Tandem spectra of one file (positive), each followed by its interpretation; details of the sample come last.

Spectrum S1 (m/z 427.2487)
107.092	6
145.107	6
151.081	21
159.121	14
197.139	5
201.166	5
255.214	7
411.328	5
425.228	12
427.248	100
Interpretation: Best ion formula, uncertain: C24H36NaO5+. This scan alone may not settle the call. Observed at 395 s.

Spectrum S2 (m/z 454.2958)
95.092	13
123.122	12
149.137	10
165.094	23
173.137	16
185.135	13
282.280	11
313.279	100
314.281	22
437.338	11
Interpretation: Ion formula C21H45NO7P+; adduct and structure open. This scan alone may not settle the call. Some main peaks are unassigned, so the spectrum may be mixed. Observed at 396 s.

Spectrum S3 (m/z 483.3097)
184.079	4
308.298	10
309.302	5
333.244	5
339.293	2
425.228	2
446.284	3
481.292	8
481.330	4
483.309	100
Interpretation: Best ion formula, uncertain: C28H44NaO5+. This ion alone may not settle the call. Observed at 396 s.

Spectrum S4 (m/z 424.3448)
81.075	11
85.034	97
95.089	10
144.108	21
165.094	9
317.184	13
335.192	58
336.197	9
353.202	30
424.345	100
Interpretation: Best ion formula, uncertain: C25H46NO4+. Some main peaks are unassigned, so the spectrum may be mixed. Observed at 401 s.

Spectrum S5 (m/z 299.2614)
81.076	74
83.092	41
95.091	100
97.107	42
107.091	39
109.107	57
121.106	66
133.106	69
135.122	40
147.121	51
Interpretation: Ion formula C18H35O3+; adduct and structure open. This scan alone may not settle the call. Some main peaks are unassigned, so the spectrum may be mixed. Observed at 405 s.

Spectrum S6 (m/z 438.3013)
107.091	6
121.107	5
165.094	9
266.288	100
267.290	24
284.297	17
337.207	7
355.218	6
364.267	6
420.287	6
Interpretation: Best ion formula, uncertain: C21H45NO6P+. This scan alone may not settle the call. Observed at 405 s.

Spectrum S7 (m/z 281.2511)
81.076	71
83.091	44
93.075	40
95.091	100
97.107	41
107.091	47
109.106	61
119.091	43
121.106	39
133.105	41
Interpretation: Best ion formula, uncertain: C18H33O2+. This scan alone may not settle the call. Some main peaks are unassigned, so the spectrum may be mixed. Observed at 406 s.

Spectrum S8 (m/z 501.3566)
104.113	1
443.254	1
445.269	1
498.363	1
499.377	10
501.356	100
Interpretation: Best ion formula, uncertain: C29H50NaO5+. This ion alone may not settle the call. Observed at 410 s.

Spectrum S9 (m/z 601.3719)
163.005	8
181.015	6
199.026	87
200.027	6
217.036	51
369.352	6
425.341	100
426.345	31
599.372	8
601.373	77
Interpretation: Best ion formula, uncertain: C33H54NaO8+. This ion alone may not settle the call. Observed at 411 s.
Peak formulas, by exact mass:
  m/z 601.373 C33H54NaO8+ precursor
  m/z 425.341 C27H46NaO2+
  m/z 217.036 C8H9O7+
  m/z 199.026 C8H7O6+
  m/z 181.015 C8H5O5+

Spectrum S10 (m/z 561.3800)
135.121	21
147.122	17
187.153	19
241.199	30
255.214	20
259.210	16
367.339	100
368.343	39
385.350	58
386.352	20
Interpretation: Best ion formula, uncertain: C33H53O7+. This ion alone may not settle the call. Observed at 412 s.

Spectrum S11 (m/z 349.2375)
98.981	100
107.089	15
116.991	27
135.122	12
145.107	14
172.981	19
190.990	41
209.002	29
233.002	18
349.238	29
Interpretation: Best ion formula, uncertain: C21H33O4+. This scan alone may not settle the call. Some main peaks are unassigned, so the spectrum may be mixed. Observed at 413 s.

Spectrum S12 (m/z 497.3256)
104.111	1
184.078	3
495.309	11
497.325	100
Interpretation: Best ion formula, uncertain: C29H46NaO5+. This scan alone may not settle the call. Observed at 414 s.

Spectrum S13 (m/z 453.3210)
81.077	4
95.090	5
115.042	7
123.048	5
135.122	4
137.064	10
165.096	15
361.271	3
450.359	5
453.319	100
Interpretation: Ion formula C24H46NaO6+; adduct and structure open. This scan alone may not settle the call. Observed at 414 s.

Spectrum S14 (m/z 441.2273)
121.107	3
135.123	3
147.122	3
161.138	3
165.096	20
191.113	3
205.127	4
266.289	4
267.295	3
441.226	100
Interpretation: Ion formula C24H34NaO6+; adduct and structure open. This scan alone may not settle the call. Observed at 417 s.

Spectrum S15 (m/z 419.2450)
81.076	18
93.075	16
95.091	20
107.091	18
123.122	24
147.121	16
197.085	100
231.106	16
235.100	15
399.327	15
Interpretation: Best ion formula, uncertain: C24H35O6+. This scan alone may not settle the call. Some main peaks are unassigned, so the spectrum may be mixed. Observed at 419 s.

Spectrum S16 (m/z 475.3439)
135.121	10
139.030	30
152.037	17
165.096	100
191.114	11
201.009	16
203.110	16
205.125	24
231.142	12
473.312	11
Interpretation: Best ion formula, uncertain: C29H47O5+. Some main peaks are unassigned, so the spectrum may be mixed. Observed at 420 s.

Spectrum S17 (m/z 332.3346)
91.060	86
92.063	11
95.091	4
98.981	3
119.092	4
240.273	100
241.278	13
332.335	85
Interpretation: Ion formula C23H42N+; adduct and structure open. This scan alone may not settle the call. Some main peaks are unassigned, so the spectrum may be mixed. Observed at 422 s.

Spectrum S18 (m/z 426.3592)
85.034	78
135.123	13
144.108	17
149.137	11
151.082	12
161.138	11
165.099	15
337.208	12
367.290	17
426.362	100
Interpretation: Ion formula C25H48NO4+; adduct and structure open. Some main peaks are unassigned, so the spectrum may be mixed. Observed at 423 s.

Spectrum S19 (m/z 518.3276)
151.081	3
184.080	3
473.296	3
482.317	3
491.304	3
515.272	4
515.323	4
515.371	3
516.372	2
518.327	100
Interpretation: Best ion formula, uncertain: C26H49NO7P+. This scan alone may not settle the call. Observed at 426 s.

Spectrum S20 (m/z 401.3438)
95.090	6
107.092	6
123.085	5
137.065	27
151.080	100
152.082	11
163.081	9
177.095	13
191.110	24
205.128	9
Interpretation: Best ion formula, uncertain: C27H45O2+. This spectrum alone may not be enough to confirm it. Some main peaks are unassigned, so the spectrum may be mixed. Observed at 427 s.

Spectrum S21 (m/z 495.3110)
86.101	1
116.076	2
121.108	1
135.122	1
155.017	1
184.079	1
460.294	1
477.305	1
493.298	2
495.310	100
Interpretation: Best ion formula, uncertain: C26H43N2O7+. This scan alone may not settle the call. Observed at 429 s.

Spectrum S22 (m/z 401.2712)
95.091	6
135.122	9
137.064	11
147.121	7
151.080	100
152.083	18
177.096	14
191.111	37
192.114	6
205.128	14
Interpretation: Best ion formula, uncertain: C25H37O4+. Some main peaks are unassigned, so the spectrum may be mixed. Observed at 429 s.

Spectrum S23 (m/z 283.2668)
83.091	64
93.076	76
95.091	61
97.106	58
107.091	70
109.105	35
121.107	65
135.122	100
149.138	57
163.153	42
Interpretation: Best ion formula, uncertain: C18H35O2+. This scan alone may not settle the call. Some main peaks are unassigned, so the spectrum may be mixed. Observed at 434 s.

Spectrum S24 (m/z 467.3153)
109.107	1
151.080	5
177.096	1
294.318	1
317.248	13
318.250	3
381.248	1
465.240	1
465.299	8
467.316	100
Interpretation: Best ion formula, uncertain: C28H44NaO4+. This scan alone may not settle the call. Observed at 434 s.

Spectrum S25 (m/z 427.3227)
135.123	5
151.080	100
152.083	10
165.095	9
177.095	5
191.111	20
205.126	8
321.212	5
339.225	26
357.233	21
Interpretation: Likely formula C28H42O3 ([M+H]+, ion C28H43O3+). Some main peaks are unassigned, so the spectrum may be mixed. Observed at 435 s.

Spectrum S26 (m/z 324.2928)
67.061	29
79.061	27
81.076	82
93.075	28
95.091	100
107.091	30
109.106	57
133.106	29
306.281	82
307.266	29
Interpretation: Ion formula C20H38NO2+; adduct and structure open. This scan alone may not settle the call. Some main peaks are unassigned, so the spectrum may be mixed. Observed at 435 s.

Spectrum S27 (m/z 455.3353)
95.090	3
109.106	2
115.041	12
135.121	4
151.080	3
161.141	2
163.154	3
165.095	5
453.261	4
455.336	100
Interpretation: Best ion formula, uncertain: C24H48NaO6+. Observed at 438 s.

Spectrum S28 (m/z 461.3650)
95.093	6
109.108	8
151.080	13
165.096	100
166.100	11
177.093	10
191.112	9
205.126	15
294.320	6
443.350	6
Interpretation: Ion formula C29H49O4+; adduct and structure open. This scan alone may not settle the call. Some main peaks are unassigned, so the spectrum may be mixed. Observed at 444 s.

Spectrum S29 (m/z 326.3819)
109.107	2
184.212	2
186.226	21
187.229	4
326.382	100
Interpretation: Best ion formula, uncertain: C22H48N+. This scan alone may not settle the call. Observed at 450 s.

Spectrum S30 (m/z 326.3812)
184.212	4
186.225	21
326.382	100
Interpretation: Ion formula C22H48N+; adduct and structure open. This scan alone may not settle the call. Observed at 452 s.

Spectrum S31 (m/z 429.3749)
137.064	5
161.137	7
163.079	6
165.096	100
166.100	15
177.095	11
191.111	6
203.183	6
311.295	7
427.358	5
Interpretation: Best ion formula, uncertain: C29H49O2+. Some main peaks are unassigned, so the spectrum may be mixed. Observed at 454 s.

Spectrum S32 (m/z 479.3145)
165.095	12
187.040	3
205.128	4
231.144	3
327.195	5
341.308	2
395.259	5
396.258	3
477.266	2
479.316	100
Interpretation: Best ion formula, uncertain: C29H44NaO4+. This scan alone may not settle the call. Observed at 457 s.

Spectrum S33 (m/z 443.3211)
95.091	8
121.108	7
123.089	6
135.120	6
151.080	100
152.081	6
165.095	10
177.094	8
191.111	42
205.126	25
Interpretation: Best ion formula, uncertain: C28H43O4+. This scan alone may not settle the call. Some main peaks are unassigned, so the spectrum may be mixed. Observed at 470 s.

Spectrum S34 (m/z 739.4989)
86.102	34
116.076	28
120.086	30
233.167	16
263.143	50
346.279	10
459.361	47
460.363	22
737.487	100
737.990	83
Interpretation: Best ion formula, uncertain: C42H67N4O7+. This scan alone may not settle the call. Observed at 472 s.

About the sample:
Source: Mus musculus
Instrument: impact
Study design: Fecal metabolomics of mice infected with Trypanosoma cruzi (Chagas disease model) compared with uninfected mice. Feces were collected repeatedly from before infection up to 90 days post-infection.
Latitude and longitude as deposited: 32.84 N, 117.26 W
Material: feces
Infection phase: pre
Health: Chagas disease (infected)
Method: LC-MS C18 positive ESI, maXis Impact
Time: day 0 post-infection
Treatment: Trypanosoma cruzi infection (CL+Luc)
Extract: 50% methanol
